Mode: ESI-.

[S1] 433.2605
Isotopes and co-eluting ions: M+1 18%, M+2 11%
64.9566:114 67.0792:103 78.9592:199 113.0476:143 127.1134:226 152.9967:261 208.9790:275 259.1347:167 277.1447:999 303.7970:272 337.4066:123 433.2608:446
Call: Best ion formula, uncertain: C25H37O6-. Retention 9.7 min. Collision energy 40.

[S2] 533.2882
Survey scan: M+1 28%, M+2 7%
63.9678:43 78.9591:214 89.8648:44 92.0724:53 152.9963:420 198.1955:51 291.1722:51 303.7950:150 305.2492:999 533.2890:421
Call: A weak lead: LPG 20:3, C26H47O9P, [M-H]-. Retention 9.8 min. Collision energy 40.

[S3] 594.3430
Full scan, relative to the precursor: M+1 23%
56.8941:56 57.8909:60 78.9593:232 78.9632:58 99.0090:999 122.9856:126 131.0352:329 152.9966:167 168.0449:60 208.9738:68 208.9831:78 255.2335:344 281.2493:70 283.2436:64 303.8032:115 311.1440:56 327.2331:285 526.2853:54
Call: Likely the lipid PC 20:1;O2 (C28H54NO10P, [M-H]-). Retention 9.8 min. Collision energy 40.

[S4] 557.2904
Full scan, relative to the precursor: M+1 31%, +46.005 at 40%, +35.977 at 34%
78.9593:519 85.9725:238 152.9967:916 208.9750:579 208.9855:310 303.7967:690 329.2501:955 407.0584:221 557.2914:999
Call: A weak lead: LPG 22:5, C28H47O9P, [M-H]-. Retention 9.8 min. Collision energy 40.

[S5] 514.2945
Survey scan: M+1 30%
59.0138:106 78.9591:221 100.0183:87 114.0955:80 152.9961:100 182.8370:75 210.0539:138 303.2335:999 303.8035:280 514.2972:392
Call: Tentative formulas, best first: C26H45NO7P- (score 0.88, explains 64%). The first would be C26H46NO7P as [M-H]-. Retention 9.8 min. Collision energy 40.

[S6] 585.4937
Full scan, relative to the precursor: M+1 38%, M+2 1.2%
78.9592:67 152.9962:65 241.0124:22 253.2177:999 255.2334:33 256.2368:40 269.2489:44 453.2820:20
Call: Tentative formulas, best first: C35H69O4S- (score 0.09, explains 64%). Retention 9.9 min. Collision energy 40.

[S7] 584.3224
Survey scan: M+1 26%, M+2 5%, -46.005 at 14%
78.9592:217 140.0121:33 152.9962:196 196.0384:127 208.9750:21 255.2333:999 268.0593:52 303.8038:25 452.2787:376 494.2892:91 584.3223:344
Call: Losses from the precursor: C5H8O4 to 452.2787. Best ion formula, uncertain: C26H51NO11P-. Retention 9.9 min. Collision energy 40.

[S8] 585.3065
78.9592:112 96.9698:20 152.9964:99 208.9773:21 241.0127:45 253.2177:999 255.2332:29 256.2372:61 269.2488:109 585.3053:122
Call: A weak lead: LPI 17:0, C26H51O12P, [M-H]-. The spectrum may be mixed. Retention 9.9 min. Collision energy 40.

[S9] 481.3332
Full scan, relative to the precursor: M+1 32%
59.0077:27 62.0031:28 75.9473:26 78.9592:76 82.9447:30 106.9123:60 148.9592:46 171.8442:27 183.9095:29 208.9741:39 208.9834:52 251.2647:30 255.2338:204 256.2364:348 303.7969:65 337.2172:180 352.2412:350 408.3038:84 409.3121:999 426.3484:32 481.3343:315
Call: Assigned ions: 409.3121 C28H41O2-, 337.2172 C23H29O2-, 255.2338 C16H31O2-. Best ion formula, uncertain: C31H45O4-. Retention 9.9 min. Collision energy 40.
Possible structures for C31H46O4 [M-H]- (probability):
Poricoic acid C, C=C(CCC(C(=O)O)C1CCC2(C)C3=CCC(C(=C)C)C(C)(CCC(=O)O)C3=CCC12C)C(C)C, p=19%
none of these, p=81%

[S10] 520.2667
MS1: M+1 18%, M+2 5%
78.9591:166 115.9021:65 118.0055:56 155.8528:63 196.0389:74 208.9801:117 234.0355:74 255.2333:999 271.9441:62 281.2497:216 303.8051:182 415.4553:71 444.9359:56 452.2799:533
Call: Likely the lipid LPE 16:0 (C21H44NO7P, [M-H+HCOONa]-). Another ion of the same compound would help confirm this. Retention 10.0 min. Collision energy 40.

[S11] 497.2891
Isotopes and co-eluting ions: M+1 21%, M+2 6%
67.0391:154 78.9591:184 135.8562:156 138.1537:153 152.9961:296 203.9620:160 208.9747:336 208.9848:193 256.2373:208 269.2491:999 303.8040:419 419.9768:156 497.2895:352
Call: Best ion formula, uncertain: C23H46O9P-. Retention 10.0 min. Collision energy 40.

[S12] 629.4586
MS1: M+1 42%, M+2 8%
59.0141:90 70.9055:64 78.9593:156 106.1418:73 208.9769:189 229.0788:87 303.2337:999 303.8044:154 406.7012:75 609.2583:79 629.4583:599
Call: Best ion formula, uncertain: C40H62NaO4-. Another ion of the same compound would help confirm this. Retention 10.0 min. Collision energy 40.

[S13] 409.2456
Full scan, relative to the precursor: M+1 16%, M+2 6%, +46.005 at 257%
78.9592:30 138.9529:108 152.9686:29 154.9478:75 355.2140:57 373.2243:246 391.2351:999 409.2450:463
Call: Losses from the precursor: H2O to 391.2351, 2 H2O to 373.2243. Tentative formulas, best first: C19H37O9- (score 0.85, explains 63%); C20H33N4O5- (score 0.09, explains 61%). The first would be C19H38O9 as [M-H]-. Retention 10.1 min. Collision energy 40.

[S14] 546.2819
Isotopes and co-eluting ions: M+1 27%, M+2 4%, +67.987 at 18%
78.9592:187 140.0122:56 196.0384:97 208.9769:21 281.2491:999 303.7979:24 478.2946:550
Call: A weak lead: LPE 18:1, C23H46NO7P, [M-H+HCOONa]-. Another ion of the same compound would help confirm this. Retention 10.1 min. Collision energy 40.

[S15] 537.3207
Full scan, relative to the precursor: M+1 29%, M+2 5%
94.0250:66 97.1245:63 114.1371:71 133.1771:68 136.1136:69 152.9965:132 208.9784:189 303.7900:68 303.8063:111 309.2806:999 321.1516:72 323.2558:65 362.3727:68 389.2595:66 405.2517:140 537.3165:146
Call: Likely the lipid LPG 20:1 (C26H51O9P, [M-H]-). Retention 10.1 min. Collision energy 40.

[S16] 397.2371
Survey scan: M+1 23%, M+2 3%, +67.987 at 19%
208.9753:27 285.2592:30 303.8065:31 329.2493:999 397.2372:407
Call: A weak lead: FA 22:5, C22H34O2, [M-H+HCOONa]-. Another ion of the same compound would help confirm this. Retention 10.2 min. Collision energy 40.

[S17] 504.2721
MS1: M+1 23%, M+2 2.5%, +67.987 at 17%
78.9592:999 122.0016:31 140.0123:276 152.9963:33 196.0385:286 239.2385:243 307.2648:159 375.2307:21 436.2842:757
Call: Likely the lipid LPE O-16:1 (C21H44NO6P, [M-H+HCOONa]-). Another ion of the same compound would help confirm this. Retention 10.2 min. Collision energy 40.

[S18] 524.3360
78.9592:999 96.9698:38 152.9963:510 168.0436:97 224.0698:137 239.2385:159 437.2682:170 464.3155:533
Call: Losses from the precursor: C2H4O2 to 464.3155. Likely formula C24H50NO6P ([M+HCOO]-, ion C25H51NO8P-). Likely class: Glycerophospholipids. The spectrum may be mixed. Retention 10.2 min. Collision energy 40.

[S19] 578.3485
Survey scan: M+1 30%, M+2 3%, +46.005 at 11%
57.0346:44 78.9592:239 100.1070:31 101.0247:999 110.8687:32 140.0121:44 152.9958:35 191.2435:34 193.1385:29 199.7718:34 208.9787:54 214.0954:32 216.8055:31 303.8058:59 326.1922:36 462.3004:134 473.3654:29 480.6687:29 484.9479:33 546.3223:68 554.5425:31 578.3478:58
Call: Peaks explained: 101.0247 C4H5O3-, 78.9592 O3P-. Best ion formula, uncertain: C28H53NO9P-. Retention 10.2 min. Collision energy 40.

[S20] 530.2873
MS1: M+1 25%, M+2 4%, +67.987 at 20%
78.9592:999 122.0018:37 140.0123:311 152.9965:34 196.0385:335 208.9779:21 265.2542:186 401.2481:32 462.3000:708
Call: Likely the lipid LPE O-18:2 (C23H46NO6P, [M-H+HCOONa]-). Another ion of the same compound would help confirm this. Retention 10.2 min. Collision energy 40.

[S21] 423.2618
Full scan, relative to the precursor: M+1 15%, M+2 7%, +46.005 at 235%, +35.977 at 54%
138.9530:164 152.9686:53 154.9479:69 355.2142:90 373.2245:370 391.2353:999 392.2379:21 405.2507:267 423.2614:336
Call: Losses from the precursor: H2O to 405.2507, CH4O to 391.2353. Tentative formulas, best first: C20H39O9- (score 0.50, explains 77%); C21H35N4O5- (score 0.43, explains 64%). Retention 10.3 min. Collision energy 40.

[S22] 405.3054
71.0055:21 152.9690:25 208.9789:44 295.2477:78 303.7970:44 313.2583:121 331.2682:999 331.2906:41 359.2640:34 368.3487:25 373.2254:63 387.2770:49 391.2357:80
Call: Tentative formulas, best first: C22H45O4S- (score 0.41, explains 39%). The spectrum may be mixed. Retention 10.3 min. Collision energy 40.

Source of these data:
Organism or sample type: Homo sapiens
Instrument: Thermo Q Exactive HF-X Orbitrap
Preparation in this study: Cells extracted with methanol:acetonitrile:water (2:2:1), dried, reconstituted in 50% methanol; UPLC BEH C18, positive and negative ESI, Q Exactive HF-X, full scan 70-1050 m/z with data-dependent MS/MS.
Treatment: untreated control
Method: reversed phase C18, negative mode
Material: monocytes (cultured cells)
Sample metadata: sample source: Cultured cells; chromatography: Reversed phase; ACQUITY UPLC BEH C18 (100 x 2.1mm,1.7um)
Project: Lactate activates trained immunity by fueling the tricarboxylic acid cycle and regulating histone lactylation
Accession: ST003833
